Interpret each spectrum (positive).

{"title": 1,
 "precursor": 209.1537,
 "peak_list": {"69.034": [8, "C4H5O+"],"71.050": [29, "C4H7O+"],"81.070": [6, "C6H9+"],"85.065": [5, "C5H9O+"],"93.070": [9, "C7H9+"],"95.086": [7, "C7H11+"],"99.044": [21, "C5H7O2+"],"99.080": [10, "C6H11O+"],"105.070": [7, "C8H9+"],"107.086": [13, "C8H11+"],"109.065": [8, "C7H9O+"],"109.101": [9, "C8H13+"],"119.086": [6, "C9H11+"],"121.101": [11, "C9H13+"],"123.081": [45, "C8H11O+"],"125.096": [6, "C8H13O+"],"131.085": [6, "C10H11+"],"133.101": [22, "C10H13+"],"149.133": [10, "C11H17+"],"150.014": 33,"151.112": [72, "C10H15O+"],"153.091": [6, "C9H13O2+"],"163.021": 100,"173.133": [11, "C13H17+"],"191.053": 42,"191.143": [19, "C13H19O+"],"192.060": 15,"209.153": [42, "C13H21O2+ precursor"]}}
ID: C13H21O2+; most likely C13H20O2 as [M+H]+. No structure assigned. Estimated probability 0.85. Elutes at 184 s.
Chance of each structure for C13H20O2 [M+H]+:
CC(=O)C=CC12OC1(C)CCCC2(C)C 0.49
3,5,5-trimethyl-4-(3-oxobutyl)cyclohex-2-en-1-one, CC(=O)CCC1C(C)=CC(=O)CC1(C)C 0.10
other 0.41

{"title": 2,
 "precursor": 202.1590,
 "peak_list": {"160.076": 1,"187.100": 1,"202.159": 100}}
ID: Tentative composition C14H20N+. This ion alone may not settle the call. Elutes at 201 s.

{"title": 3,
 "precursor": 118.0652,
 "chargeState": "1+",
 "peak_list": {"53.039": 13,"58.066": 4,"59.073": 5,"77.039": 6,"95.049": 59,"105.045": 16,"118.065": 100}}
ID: Tentative composition C8H8N+. Elutes at 206 s.

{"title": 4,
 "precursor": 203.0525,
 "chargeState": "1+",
 "peak_list": {"141.070": [5, "C11H9+"],"162.091": 34,"185.042": [5, "C12H9S+"],"186.050": [69, "C12H10S+•"],"203.052": [100, "C12H11OS+ precursor"]}}
ID: Tentatively Diphenylsulfoxide, [O-][S+](c1ccccc1)c1ccccc1 (C12H10OS, [M+H]+). Estimated probability 0.68. Elutes at 213 s.
Chance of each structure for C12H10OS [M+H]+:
Diphenylsulfoxide, [O-][S+](c1ccccc1)c1ccccc1 0.68
other 0.32

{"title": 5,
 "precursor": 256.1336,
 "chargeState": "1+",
 "peak_list": {"127.891": 1,"134.026": 1,"148.075": [6, "C9H10NO+"],"150.126": 1,"154.860": 1,"162.091": [2, "C10H12NO+"],"204.934": 1,"210.092": [2, "C14H12NO+"],"211.113": [1, "C15H15O+"],"215.051": 1,"223.101": 1,"238.086": 1,"238.124": 1,"241.111": 1,"256.133": [100, "C16H18NO2+ precursor"]}}
ID: C16H18NO2+; most likely C16H17NO2 as [M+H]+. No structure assigned. Estimated probability 0.81. Elutes at 236 s.

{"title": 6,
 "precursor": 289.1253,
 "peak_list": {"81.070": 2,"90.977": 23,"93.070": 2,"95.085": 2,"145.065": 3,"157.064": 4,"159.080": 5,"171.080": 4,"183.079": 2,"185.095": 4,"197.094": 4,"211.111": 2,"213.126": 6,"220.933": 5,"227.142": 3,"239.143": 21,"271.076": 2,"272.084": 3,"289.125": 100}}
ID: By mass alone: 145.065 C10H9O+, 95.085 C7H11+, 93.070 C7H9+, 81.070 C6H9+. Elutes at 250 s.

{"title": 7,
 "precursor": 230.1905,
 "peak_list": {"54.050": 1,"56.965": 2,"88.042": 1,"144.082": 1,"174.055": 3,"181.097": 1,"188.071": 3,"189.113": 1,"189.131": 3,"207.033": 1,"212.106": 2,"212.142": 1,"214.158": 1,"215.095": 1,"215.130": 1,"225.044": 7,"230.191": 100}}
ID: Tentative composition C16H24N+. This ion alone may not settle the call. Elutes at 252 s.

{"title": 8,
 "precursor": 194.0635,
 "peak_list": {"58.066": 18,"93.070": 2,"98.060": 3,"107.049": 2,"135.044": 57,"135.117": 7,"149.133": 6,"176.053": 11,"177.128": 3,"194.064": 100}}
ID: Neutral losses: H2O to 176.053. Elutes at 253 s.

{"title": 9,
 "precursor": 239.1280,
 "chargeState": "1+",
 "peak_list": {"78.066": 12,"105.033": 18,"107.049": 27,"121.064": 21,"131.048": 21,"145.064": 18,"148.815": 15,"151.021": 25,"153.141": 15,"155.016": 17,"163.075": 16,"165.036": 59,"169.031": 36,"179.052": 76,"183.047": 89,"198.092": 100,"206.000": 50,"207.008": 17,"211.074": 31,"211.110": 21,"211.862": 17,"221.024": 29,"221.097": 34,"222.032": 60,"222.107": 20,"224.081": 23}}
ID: Ion formula C13H19O4+; adduct and structure open. This scan alone may not settle the call. Elutes at 257 s.

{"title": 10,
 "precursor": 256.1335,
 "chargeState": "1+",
 "peak_list": {"93.972": 1,"122.060": [2, "C7H8NO+"],"136.076": [1, "C8H10NO+"],"158.060": [1, "C10H8NO+"],"188.070": [1, "C11H10NO2+"],"200.070": [1, "C12H10NO2+"],"228.139": [1, "C15H18NO+"],"238.123": [3, "C16H16NO+"],"239.077": 4,"241.110": [1, "C15H15NO2+•"],"256.133": [100, "C16H18NO2+ precursor"]}}
ID: Ion formula C16H18NO2+; adduct and structure open. Estimated probability 0.98. Elutes at 259 s.
Chance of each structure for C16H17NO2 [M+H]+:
3-acetonylidene-7-prenylindolin-2-one, CC(=O)C=C1C(=O)Nc2c(CC=C(C)C)cccc21 0.31
CC1=CC(=Nc2cc(C)c(O)c(C)c2)C=C(C)C1=O 0.05
CCc1cc2c3c(c1)C(C)=CC(C)(C)N3C(=O)C2=O 0.04
other 0.60

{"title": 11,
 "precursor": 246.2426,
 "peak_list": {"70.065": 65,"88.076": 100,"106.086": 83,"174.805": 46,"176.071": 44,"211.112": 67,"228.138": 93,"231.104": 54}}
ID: Tentative composition C14H32NO2+. Elutes at 261 s.

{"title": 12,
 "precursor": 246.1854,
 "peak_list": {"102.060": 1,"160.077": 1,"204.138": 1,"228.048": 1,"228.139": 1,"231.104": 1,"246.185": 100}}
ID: Tentative composition C16H24NO+. Elutes at 263 s.

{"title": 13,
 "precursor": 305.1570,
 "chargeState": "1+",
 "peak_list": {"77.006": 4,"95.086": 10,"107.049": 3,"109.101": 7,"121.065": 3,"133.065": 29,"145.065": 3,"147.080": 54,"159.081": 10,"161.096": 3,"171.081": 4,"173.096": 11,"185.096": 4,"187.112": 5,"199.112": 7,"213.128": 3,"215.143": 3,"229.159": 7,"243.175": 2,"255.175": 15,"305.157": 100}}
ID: Formula candidates: C18H25O2S+, score 0.81; C12H26NaO7+, score 0.11. If C18H25O2S+: peaks explained: 255.175 C18H23O+, 243.175 C17H23O+, 229.159 C16H21O+, 215.143 C15H19O+, 213.128 C15H17O+, 199.112 C14H15O+, 187.112 C13H15O+, 185.096 C13H13O+, 173.096 C12H13O+, 171.081 C12H11O+, 161.096 C11H13O+, 159.081 C11H11O+, 147.080 C10H11O+, 145.065 C10H9O+, 133.065 C9H9O+, 121.065 C8H9O+, 109.101 C8H13+, 107.049 C7H7O+, 95.086 C7H11+, 77.006 C2H5OS+. Elutes at 268 s.

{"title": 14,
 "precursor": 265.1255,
 "peak_list": {"55.055": [2, "C4H7+"],"69.070": [3, "C5H9+"],"83.086": [2, "C6H11+"],"107.049": [2, "C7H7O+"],"121.065": [2, "C8H9O+"],"151.021": [1, "C8H7OS+"],"153.036": [2, "C8H9OS+"],"163.021": [5, "C9H7OS+"],"165.037": [2, "C9H9OS+"],"173.096": [3, "C12H13O+"],"177.037": [13, "C10H9OS+"],"179.053": [5, "C10H11OS+"],"183.047": [1, "C9H11O2S+"],"191.052": [29, "C11H11OS+"],"192.060": 3,"205.068": [27, "C12H13OS+"],"209.062": 1,"214.135": 1,"215.144": [6, "C15H19O+"],"218.076": 2,"219.084": [6, "C13H15OS+"],"223.077": 2,"232.090": 2,"237.128": 1,"247.114": [7, "C15H19OS+"],"248.123": 3,"250.099": 5,"265.125": [100, "C15H21O2S+ precursor"]}}
ID: Tentative composition C15H21O2S+. Estimated probability 0.55. Elutes at 268 s.

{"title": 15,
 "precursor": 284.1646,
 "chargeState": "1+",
 "peak_list": {"56.919": 1,"60.941": 1,"106.035": 1,"150.091": [2, "C9H12NO+"],"162.091": [3, "C10H12NO+"],"176.107": [2, "C11H14NO+"],"190.123": [2, "C12H16NO+"],"242.082": 2,"243.081": 1,"248.106": 1,"266.154": [2, "C18H20NO+"],"267.106": 1,"284.165": [100, "C18H22NO2+ precursor"]}}
ID: C18H22NO2+; most likely C18H21NO2 as [M+H]+. No structure assigned. Estimated probability 0.88. Elutes at 274 s.

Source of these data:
Source given for the study: environmental samples
Acquired on: Q Exactive
Study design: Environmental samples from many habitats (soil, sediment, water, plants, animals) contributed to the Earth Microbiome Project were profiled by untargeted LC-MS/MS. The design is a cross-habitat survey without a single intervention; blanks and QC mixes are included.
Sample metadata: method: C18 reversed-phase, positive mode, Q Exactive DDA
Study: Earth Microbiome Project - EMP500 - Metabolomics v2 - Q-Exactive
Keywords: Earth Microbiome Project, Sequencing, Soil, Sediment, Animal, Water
